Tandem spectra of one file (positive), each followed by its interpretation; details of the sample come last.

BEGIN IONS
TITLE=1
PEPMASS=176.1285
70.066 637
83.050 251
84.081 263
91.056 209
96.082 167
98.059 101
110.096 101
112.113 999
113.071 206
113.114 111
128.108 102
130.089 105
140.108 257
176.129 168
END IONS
Ion formula probably C8H18NO3+. The call may need more than this one scan. Estimated probability 0.66. Eluted at 0.2 min.
Annotated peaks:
70.066 C4H8N+
83.050 C5H7O+ loss of C3H11NO2
84.081 C5H10N+ loss of C3H8O3
110.096 C7H12N+ loss of CH6O3
112.113 C7H14N+ loss of CH2O2 + H2O
128.108 C7H14NO+ loss of CH4O2
176.129 C8H18NO3+ precursor

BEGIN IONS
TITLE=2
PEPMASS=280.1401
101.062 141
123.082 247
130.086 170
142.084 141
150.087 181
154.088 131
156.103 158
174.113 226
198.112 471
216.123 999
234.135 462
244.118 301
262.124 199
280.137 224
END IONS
Ion formula probably C11H22NO7+. A better scan would help confirm this. Estimated probability 0.54. Eluted at 0.3 min.
Annotated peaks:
130.086 C6H12NO2+
174.113 C8H16NO3+
198.112 C10H16NO3+ loss of CH6O4
216.123 C10H18NO4+ loss of CH2O2 + H2O
234.135 C10H20NO5+ loss of CH2O2
244.118 C11H18NO5+ loss of 2 H2O
280.137 C11H22NO7+ precursor

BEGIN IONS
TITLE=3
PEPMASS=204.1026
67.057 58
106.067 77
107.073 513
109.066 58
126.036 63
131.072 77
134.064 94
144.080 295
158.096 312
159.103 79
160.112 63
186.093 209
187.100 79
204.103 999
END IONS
Ion formula probably C12H14NO2+. A better scan would help confirm this. Estimated probability 0.87. Eluted at 0.4 min.
Annotated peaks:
107.073 C7H9N+•
144.080 C10H10N+ loss of C2H4O2
158.096 C11H12N+ loss of CH2O2
160.112 C11H14N+ loss of CO2
187.100 C12H13NO+•
204.103 C12H14NO2+ precursor

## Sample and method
Organism listed for the study: Homo sapiens
Instrument: maXis
Preparation in this study: Ethanol extraction of food, fecal and plasma samples; C18 reversed-phase UHPLC, positive polarity, Bruker maXis Impact qTOF LC-MS/MS.
Sample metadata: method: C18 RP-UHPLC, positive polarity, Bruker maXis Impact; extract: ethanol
Project: CIAO C18-LC-MS/MS Positive Polarity
